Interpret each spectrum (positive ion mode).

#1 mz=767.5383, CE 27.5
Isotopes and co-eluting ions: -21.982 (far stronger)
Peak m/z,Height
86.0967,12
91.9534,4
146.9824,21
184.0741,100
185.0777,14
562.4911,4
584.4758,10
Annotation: The ion is C41H78NNaO8P+. Class: Glycerophospholipids. What was isolated is the M+1 isotope of that ion. RT = 8.4 min

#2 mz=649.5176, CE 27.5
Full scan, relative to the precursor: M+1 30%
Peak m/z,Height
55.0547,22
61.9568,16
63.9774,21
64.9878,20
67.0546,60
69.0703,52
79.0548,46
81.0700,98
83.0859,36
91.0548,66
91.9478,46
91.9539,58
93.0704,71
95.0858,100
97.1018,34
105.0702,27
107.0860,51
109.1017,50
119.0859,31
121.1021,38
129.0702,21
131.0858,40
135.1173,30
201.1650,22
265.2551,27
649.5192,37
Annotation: Likely formula C43H70O5 ([M+H-H2O]+, ion C43H69O4+). Class: Glycerolipids. RT = 8.4 min.
Annotated peaks: 55.0547 C4H7+; 64.9878 HO4+; 67.0546 C5H7+; 69.0703 C5H9+; 79.0548 C6H7+; 81.0700 C6H9+; 83.0859 C6H11+; 91.0548 C7H7+; 93.0704 C7H9+; 95.0858 C7H11+; 97.1018 C7H13+; 105.0702 C8H9+; 107.0860 C8H11+; 109.1017 C8H13+; 119.0859 C9H11+; 121.1021 C9H13+; 129.0702 C10H9+; 131.0858 C10H11+; 135.1173 C10H15+; 201.1650 C15H21+; 265.2551 C18H33O+; 649.5192 precursor

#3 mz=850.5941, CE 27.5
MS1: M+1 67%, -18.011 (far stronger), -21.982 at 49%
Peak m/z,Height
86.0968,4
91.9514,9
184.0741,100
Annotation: Likely formula C48H84NO9P ([M+H]+, ion C48H85NO9P+). Class: Glycerophospholipids. RT = 8.4 min.
Annotated peaks: 86.0968 C5H12N+; 184.0741 C5H15NO4P+

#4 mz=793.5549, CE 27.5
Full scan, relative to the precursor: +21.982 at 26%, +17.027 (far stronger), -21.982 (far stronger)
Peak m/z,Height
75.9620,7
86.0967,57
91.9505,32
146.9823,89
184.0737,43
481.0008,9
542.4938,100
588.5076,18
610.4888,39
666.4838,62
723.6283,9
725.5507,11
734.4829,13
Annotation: Best ion formula, uncertain: C45H79NO8P+. RT = 8.4 min

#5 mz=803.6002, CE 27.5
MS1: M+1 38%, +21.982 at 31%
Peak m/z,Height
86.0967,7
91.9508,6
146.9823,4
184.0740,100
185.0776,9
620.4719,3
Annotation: Probably PC 36:2;O, C44H84NO9P, as [M+H]+. What was isolated is the M+1 isotope of that ion. RT = 8.4 min

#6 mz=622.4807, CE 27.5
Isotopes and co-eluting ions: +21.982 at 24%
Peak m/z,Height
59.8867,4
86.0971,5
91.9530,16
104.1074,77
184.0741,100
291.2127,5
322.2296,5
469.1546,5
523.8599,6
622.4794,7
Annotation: Probably PC O-25:0, C33H68NO7P, as [M+H]+. RT = 8.4 min.
Annotated peaks: 86.0971 C5H12N+; 104.1074 C5H14NO+; 184.0741 C5H15NO4P+; 291.2127 C22H27+; 622.4794 precursor

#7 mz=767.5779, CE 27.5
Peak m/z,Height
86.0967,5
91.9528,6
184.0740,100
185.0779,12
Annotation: The ion is C44H81NO7P+. Class: Glycerophospholipids. What was isolated is the M+1 isotope of that ion. RT = 8.4 min

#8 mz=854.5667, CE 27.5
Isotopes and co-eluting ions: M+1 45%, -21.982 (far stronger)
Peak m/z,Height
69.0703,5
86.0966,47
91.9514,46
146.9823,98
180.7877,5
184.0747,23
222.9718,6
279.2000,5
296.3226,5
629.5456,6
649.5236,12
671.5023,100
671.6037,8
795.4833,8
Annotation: Likely formula C48H82NO8P ([M+Na]+, ion C48H82NNaO8P+). RT = 8.4 min.
Annotated peaks: 69.0703 C5H9+; 86.0966 C5H12N+; 146.9823 C2H5NaO4P+

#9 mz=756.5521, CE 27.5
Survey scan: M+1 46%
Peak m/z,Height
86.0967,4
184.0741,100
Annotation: Likely formula C42H78NO8P ([M+H]+, ion C42H79NO8P+). Class: Glycerophospholipids. RT = 8.5 min.
Annotated peaks: 184.0741 C5H15NO4P+

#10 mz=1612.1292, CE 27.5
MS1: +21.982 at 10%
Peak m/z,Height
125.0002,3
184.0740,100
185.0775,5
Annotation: Probably PC 38:6, C46H80NO8P, as [2M+H]+. Another ion of the same compound would help confirm this. RT = 8.5 min.
Annotated peaks: 184.0740 C5H15NO4P+

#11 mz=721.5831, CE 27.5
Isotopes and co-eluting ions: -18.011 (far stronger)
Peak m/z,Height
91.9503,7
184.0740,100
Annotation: Best ion formula, uncertain: C39H82N2O7P+. RT = 8.5 min.
Annotated peaks: 184.0740 C5H15NO4P+

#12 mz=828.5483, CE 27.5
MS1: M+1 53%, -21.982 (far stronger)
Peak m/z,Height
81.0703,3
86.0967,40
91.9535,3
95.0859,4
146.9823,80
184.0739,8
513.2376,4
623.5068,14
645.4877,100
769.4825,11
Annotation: Likely formula C46H80NO8P ([M+Na]+, ion C46H80NNaO8P+). Class: Glycerophospholipids. RT = 8.5 min.
Annotated peaks: 86.0967 C5H12N+; 146.9823 C2H5NaO4P+; 513.2376 C27H39NaO6P+; 769.4825 C43H71NaO8P+ (loss of C3H9N)

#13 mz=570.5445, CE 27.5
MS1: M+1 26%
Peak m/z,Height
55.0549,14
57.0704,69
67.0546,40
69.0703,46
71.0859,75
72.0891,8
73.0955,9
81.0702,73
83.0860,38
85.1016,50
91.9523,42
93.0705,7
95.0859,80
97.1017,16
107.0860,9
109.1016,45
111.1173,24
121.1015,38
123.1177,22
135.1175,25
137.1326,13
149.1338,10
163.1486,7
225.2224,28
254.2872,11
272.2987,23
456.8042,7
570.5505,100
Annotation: Candidate ion formulas, none certain: C35H72NO4+, score 0.70. If C35H72NO4+: fragments: 254.2872 C17H36N+, 225.2224 C15H29O+, 163.1486 C12H19+, 149.1338 C11H17+, 137.1326 C10H17+, 135.1175 C10H15+, 123.1177 C9H15+, 121.1015 C9H13+, 111.1173 C8H15+, 109.1016 C8H13+, 107.0860 C8H11+, 97.1017 C7H13+, 95.0859 C7H11+, 93.0705 C7H9+, 85.1016 C6H13+, 83.0860 C6H11+, 81.0702 C6H9+, 71.0859 C5H11+, 69.0703 C5H9+, 67.0546 C5H7+, 57.0704 C4H9+, 55.0549 C4H7+. RT = 8.6 min

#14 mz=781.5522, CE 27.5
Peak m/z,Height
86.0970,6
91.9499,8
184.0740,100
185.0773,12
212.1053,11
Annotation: Probably PC 36:5, C44H78NO8P, as [M+H]+. What was isolated is the M+1 isotope of that ion. RT = 8.6 min

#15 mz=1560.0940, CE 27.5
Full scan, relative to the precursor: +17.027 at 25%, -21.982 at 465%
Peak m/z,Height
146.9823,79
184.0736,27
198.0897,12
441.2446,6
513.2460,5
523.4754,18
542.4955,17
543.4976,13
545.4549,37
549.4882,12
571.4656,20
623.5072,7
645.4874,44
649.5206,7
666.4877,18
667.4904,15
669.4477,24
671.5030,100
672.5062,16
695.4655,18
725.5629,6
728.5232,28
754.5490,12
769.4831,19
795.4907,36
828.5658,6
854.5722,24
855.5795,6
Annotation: Best ion formula, uncertain: C88H157N2O16P2+. Another ion of the same compound would help confirm this. Much of the strong signal is not assigned to this ion. RT = 8.6 min

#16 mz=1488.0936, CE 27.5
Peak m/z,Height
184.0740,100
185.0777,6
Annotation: Best ion formula, uncertain: C82H157N2O16P2+. RT = 8.6 min.
Annotated peaks: 184.0740 C5H15NO4P+

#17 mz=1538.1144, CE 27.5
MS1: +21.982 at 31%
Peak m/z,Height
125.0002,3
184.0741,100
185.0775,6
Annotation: Probably PC 34:2, C42H80NO8P, as [2M+Na]+. Another ion of the same compound would help confirm this. RT = 8.7 min

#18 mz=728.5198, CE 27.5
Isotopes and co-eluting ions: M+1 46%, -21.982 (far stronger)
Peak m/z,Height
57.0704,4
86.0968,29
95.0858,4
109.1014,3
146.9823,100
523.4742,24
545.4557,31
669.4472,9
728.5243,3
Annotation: Likely formula C38H76NO8P ([M+Na]+, ion C38H76NNaO8P+). Class: Glycerophospholipids. RT = 8.7 min.
Annotated peaks: 57.0704 C4H9+; 86.0968 C5H12N+; 146.9823 C2H5NaO4P+; 669.4472 C35H67NaO8P+ (loss of C3H9N); 728.5243 precursor

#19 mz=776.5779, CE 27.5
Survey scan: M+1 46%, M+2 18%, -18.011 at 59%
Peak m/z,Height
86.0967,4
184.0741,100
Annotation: Probably PC 34:1;O, C42H82NO9P, as [M+H]+. RT = 8.7 min.
Annotated peaks: 86.0967 C5H12N+; 184.0741 C5H15NO4P+

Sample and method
Sample origin: Mus musculus
Acquired on: Thermo Q Exactive Orbitrap
Study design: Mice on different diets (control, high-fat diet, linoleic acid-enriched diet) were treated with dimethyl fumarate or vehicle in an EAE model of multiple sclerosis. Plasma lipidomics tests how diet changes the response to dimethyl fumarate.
Treatment: vehicle
Medium: linoleic acid-enriched diet
Material: blood plasma
Sample metadata: sample source: Plasma
Project: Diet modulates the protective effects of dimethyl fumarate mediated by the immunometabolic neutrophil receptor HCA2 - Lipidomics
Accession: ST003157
